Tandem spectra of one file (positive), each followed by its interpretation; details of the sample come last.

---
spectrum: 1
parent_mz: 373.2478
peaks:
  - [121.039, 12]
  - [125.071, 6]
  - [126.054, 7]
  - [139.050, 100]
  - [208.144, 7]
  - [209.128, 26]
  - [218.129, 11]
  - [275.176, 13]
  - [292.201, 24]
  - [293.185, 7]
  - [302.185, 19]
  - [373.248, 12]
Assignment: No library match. Tentative formulas, best first: C22H33N2O3+, score 0.23. Low-mass fragments fit 139.050 C6H7N2O2+, 125.071 C6H9N2O+. It comes off at 10.3 min.

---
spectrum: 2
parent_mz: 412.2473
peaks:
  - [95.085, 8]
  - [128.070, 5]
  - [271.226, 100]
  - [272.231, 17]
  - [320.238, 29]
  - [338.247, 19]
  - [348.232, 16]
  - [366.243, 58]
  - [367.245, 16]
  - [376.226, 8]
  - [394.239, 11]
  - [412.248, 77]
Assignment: Ion formula probably C18H39NO7P+. It comes off at 10.6 min.

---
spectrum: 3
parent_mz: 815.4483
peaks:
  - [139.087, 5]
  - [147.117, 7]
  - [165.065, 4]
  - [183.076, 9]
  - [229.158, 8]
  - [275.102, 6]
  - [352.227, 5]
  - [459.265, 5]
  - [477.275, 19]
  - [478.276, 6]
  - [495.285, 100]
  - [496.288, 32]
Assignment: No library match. No confident formula. Low-mass fragments fit 147.117 C11H15+, 139.087 C7H11N2O+. It comes off at 10.8 min.

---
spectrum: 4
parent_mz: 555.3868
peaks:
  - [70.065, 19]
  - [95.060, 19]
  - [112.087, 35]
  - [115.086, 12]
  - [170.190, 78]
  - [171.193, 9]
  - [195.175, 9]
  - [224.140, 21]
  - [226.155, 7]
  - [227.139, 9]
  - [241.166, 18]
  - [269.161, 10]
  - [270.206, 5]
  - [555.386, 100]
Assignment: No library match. Tentative formulas, best first: C27H51N6O6+, score 0.08. Low-mass fragments fit 170.190 C11H24N+, 115.086 C5H11N2O+, 112.087 C5H10N3+, 95.060 C5H7N2+, 70.065 C4H8N+. It comes off at 11.0 min.

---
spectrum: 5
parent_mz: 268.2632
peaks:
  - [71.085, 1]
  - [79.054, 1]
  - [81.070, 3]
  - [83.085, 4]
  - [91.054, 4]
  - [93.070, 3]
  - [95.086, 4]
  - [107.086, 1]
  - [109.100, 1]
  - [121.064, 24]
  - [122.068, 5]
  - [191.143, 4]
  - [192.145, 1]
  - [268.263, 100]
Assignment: Ion formula probably C17H34NO+. It comes off at 11.2 min.

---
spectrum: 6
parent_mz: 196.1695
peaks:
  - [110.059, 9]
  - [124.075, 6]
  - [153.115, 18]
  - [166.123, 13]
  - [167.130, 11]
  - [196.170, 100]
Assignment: Likely formula C12H21NO ([M+H]+, ion C12H22NO+). Estimated probability 0.88. It comes off at 11.7 min.
Candidates for C12H21NO [M+H]+, with the chance of each: 0.06 2-tert-butyl-4-(2-methylbutan-2-yl)-1,3-oxazole, CCC(C)(C)c1coc(C(C)(C)C)n1 | 0.04 CCC(=CC1=C(C)OCCN1)C(C)C | 0.04 4-tert-butyl-2-(2-methylbutan-2-yl)-1,3-oxazole, CCC(C)(C)c1nc(C(C)(C)C)co1 | 0.86 none of these
Assigned peaks: m/z 196.170 precursor | m/z 166.123 C10H16NO+ | m/z 124.075 C7H10NO+ | m/z 110.059 C6H8NO+

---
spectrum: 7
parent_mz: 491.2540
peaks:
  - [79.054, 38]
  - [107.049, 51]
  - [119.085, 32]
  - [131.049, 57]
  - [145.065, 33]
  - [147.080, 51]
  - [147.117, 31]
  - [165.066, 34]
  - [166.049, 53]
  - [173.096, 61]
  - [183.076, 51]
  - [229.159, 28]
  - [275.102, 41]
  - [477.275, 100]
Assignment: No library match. No confident formula. Low-mass fragments fit 147.117 C11H15+, 119.085 C9H11+, 107.049 C7H7O+, 79.054 C6H7+. It comes off at 11.9 min.

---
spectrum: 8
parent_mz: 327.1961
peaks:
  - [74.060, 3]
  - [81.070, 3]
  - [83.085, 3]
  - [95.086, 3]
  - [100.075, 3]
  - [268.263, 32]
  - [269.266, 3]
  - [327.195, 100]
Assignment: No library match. No confident formula. Low-mass fragments fit 95.086 C7H11+, 83.085 C6H11+, 81.070 C6H9+, 74.060 C3H8NO+. It comes off at 12.0 min.

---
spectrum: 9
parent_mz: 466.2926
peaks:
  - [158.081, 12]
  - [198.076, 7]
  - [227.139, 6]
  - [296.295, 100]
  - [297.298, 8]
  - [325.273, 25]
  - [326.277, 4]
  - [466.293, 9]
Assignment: Tentatively the lipid LPE 17:1 (C22H44NO7P, [M+H]+). Estimated probability 0.57. It comes off at 12.4 min.
Assigned peaks: m/z 466.293 precursor | m/z 325.273 C20H37O3+ | m/z 296.295 C19H38NO+ | m/z 198.076 C9H12NO4+ | m/z 158.081 C7H12NO3+

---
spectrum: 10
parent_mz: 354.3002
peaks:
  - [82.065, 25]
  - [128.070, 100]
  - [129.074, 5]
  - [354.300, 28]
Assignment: Ion formula probably C21H40NO3+. Estimated probability 0.76. It comes off at 12.7 min.
Candidates for C21H39NO3 [M+H]+, with the chance of each: 0.15 C=CCCCCCCCCCOCC1CCCN1C(=O)OC(C)(C)C | 0.85 none of these
Assigned peaks: m/z 354.300 precursor | m/z 128.070 C6H10NO2+ | m/z 82.065 C5H8N+

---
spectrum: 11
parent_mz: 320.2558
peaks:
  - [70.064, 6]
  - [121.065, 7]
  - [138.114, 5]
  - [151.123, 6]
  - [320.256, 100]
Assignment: Tentatively the lipid NAE 16:1 (C18H35NO2, [M+Na]+). Another ion of the same compound would help confirm this. Estimated probability 0.89. It comes off at 13.4 min.
Assigned peaks: m/z 320.256 precursor | m/z 121.065 C8H9O+ | m/z 70.064 C4H8N+

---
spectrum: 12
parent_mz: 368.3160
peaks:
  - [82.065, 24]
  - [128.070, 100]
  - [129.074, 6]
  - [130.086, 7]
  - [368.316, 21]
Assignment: Ion formula probably C22H42NO3+. Estimated probability 0.67. It comes off at 13.4 min.
Candidates for C22H41NO3 [M+H]+, with the chance of each: 0.12 1-(2-hexyldecanoyl)piperidine-4-carboxylic acid, CCCCCCCCC(CCCCCC)C(=O)N1CCC(C(=O)O)CC1 | 0.88 none of these
Assigned peaks: m/z 368.316 precursor | m/z 130.086 C6H12NO2+ | m/z 128.070 C6H10NO2+ | m/z 82.065 C5H8N+

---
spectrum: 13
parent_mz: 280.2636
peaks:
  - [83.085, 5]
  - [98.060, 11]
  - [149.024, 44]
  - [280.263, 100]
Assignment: Ion formula probably C18H34NO+. It comes off at 13.5 min.

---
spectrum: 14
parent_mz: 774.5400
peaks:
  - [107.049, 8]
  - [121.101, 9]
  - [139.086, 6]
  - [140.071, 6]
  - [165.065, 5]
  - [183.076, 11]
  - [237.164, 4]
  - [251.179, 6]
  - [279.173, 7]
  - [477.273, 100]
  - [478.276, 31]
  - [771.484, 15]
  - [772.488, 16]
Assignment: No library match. No confident formula. Low-mass fragments fit 140.071 C7H10NO2+, 121.101 C9H13+. It comes off at 13.6 min.

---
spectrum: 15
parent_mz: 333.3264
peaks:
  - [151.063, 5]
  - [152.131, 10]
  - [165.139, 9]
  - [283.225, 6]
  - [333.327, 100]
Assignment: Ion formula probably C22H41N2+. Estimated probability 0.81. It comes off at 13.9 min.
Assigned peaks: m/z 333.327 precursor | m/z 165.139 C10H17N2+

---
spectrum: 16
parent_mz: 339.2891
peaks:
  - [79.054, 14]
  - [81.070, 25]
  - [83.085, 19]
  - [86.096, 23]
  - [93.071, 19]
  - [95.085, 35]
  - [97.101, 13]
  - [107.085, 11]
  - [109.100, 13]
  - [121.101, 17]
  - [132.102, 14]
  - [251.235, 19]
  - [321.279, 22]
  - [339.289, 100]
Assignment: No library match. No confident formula. Neutral losses: H2O to 321.279. Low-mass fragments fit 121.101 C9H13+, 109.100 C8H13+, 107.085 C8H11+, 97.101 C7H13+, 95.085 C7H11+, 93.071 C7H9+, 86.096 C5H12N+, 83.085 C6H11+, 81.070 C6H9+, 79.054 C6H7+. It comes off at 14.2 min.

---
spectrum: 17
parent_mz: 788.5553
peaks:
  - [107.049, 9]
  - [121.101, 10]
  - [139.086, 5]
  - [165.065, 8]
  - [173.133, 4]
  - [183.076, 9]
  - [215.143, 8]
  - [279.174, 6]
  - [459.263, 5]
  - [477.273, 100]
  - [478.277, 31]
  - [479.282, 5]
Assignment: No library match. No confident formula. Low-mass fragments fit 121.101 C9H13+, 107.049 C7H7O+. It comes off at 14.2 min.

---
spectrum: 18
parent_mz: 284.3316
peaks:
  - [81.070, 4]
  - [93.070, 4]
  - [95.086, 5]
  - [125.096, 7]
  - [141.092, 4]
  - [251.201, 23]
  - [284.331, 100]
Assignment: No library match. No confident formula. Low-mass fragments fit 81.070 C6H9+. It comes off at 14.3 min.

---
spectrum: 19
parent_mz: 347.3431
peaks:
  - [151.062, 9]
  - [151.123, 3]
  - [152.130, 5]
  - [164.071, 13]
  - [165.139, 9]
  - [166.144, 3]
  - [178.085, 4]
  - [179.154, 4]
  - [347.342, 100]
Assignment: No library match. No confident formula. Low-mass fragments fit 165.139 C10H17N2+, 151.123 C9H15N2+. It comes off at 14.7 min.

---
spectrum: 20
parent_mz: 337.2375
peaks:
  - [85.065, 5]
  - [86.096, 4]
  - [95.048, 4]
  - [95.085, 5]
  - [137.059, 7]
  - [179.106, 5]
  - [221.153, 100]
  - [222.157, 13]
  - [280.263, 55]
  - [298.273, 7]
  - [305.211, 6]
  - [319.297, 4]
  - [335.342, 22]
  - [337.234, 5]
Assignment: Ion formula probably C20H33O4+. Estimated probability 0.73. It comes off at 15.0 min.
Assigned peaks: m/z 337.234 precursor | m/z 305.211 C19H29O3+ | m/z 221.153 C14H21O2+ | m/z 179.106 C11H15O2+ | m/z 95.085 C7H11+ | m/z 95.048 C6H7O+ | m/z 85.065 C5H9O+

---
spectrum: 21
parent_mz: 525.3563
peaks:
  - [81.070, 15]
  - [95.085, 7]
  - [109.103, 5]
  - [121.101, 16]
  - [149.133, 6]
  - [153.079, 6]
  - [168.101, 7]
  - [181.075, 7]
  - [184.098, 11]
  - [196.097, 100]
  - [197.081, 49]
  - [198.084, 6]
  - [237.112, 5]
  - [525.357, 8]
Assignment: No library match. No confident formula. Low-mass fragments fit 149.133 C11H17+, 121.101 C9H13+, 95.085 C7H11+, 81.070 C6H9+. It comes off at 15.1 min.

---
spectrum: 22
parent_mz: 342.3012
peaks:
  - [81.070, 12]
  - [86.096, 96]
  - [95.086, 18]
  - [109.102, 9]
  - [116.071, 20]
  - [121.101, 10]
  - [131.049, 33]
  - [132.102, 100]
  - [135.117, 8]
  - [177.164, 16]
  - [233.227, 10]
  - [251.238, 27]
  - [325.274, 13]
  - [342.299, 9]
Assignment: [M+H]+ of C20H39NO3; probably Leu-C14:0, CCCCCCCCCCCCCC(=O)NC(CC(C)C)C(=O)O or a near isomer. Estimated probability 0.77. It comes off at 15.3 min.
Assigned peaks: m/z 342.299 precursor | m/z 325.274 C20H37O3+ | m/z 233.227 C17H29+ | m/z 177.164 C13H21+ | m/z 135.117 C10H15+ | m/z 132.102 C6H14NO2+ | m/z 121.101 C9H13+ | m/z 116.071 C5H10NO2+ | m/z 109.102 C8H13+ | m/z 95.086 C7H11+ | m/z 86.096 C5H12N+ | m/z 81.070 C6H9+

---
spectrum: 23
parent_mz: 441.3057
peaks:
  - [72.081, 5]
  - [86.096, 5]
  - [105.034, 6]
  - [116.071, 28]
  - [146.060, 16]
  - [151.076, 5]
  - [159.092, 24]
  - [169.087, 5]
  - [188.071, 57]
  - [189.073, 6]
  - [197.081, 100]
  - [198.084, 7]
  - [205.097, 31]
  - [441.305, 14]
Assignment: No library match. No confident formula. Low-mass fragments fit 159.092 C10H11N2+, 116.071 C5H10NO2+, 86.096 C5H12N+, 72.081 C4H10N+. It comes off at 15.3 min.

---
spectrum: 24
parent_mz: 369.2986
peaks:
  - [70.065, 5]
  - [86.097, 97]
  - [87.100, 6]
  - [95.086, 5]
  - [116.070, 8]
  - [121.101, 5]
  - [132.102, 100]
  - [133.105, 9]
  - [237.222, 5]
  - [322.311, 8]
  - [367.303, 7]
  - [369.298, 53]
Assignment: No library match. No confident formula. Low-mass fragments fit 132.102 C6H14NO2+, 116.070 C5H10NO2+, 86.097 C5H12N+. It comes off at 15.6 min.

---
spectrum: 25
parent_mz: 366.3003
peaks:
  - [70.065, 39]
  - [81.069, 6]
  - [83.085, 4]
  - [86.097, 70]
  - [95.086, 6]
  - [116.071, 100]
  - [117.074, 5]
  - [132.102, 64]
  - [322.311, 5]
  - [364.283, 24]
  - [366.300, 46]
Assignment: Tentatively the lipid FA 16:2 amide of leucine (C22H39NO3, [M+H]+). Estimated probability 0.69. It comes off at 15.6 min.
Assigned peaks: m/z 366.300 precursor | m/z 322.311 C21H40NO+ | m/z 132.102 C6H14NO2+ | m/z 116.071 C5H10NO2+ | m/z 95.086 C7H11+ | m/z 86.097 C5H12N+ | m/z 83.085 C6H11+ | m/z 81.069 C6H9+ | m/z 70.065 C4H8N+

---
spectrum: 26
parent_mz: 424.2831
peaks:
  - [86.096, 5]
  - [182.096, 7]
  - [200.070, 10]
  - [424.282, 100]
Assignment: Ion formula probably C27H38NO3+. A better scan would help confirm this. Estimated probability 0.87. It comes off at 15.7 min.
Assigned peaks: m/z 424.282 precursor | m/z 200.070 C12H10NO2+ | m/z 182.096 C13H12N+ | m/z 86.096 C5H12N+

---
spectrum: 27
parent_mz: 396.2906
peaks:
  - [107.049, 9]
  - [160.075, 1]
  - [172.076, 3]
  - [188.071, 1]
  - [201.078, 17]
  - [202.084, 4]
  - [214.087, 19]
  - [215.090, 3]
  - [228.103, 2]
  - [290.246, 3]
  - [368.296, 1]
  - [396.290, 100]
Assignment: Ion formula probably C26H38NO2+. Estimated probability 0.51. It comes off at 15.7 min.
Assigned peaks: m/z 396.290 precursor | m/z 368.296 C25H38NO+ | m/z 214.087 C13H12NO2+ | m/z 201.078 C12H11NO2+• | m/z 188.071 C11H10NO2+ | m/z 172.076 C11H10NO+ | m/z 160.075 C10H10NO+ | m/z 107.049 C7H7O+

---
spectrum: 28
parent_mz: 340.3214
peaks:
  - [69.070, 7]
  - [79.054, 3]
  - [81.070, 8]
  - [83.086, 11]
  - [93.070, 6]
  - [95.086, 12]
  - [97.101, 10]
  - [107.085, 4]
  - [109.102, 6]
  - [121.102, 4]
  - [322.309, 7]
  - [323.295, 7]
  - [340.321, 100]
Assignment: Probably NAE 19:1, C21H41NO2, as [M+H]+. Estimated probability 0.70. It comes off at 15.8 min.
Assigned peaks: m/z 340.321 precursor | m/z 323.295 C21H39O2+ | m/z 322.309 C21H40NO+ | m/z 121.102 C9H13+ | m/z 109.102 C8H13+ | m/z 107.085 C8H11+ | m/z 97.101 C7H13+ | m/z 95.086 C7H11+ | m/z 93.070 C7H9+ | m/z 83.086 C6H11+ | m/z 81.070 C6H9+ | m/z 79.054 C6H7+ | m/z 69.070 C5H9+

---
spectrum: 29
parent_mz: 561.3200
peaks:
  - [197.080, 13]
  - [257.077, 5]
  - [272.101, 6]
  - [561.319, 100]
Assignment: Likely formula C33H46O6 ([M+Na]+, ion C33H46NaO6+). A better scan would help confirm this. Estimated probability 0.89. It comes off at 15.9 min.
Assigned peaks: m/z 561.319 precursor | m/z 272.101 C14H17NaO4+• | m/z 257.077 C13H14NaO4+ | m/z 197.080 C10H13O4+

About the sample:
Organism or sample type: Pseudoalteromonas
Mass spectrometer: impact II
Sample: extract: fresh (wet) material; material: bacterial culture from coral isolate
MassIVE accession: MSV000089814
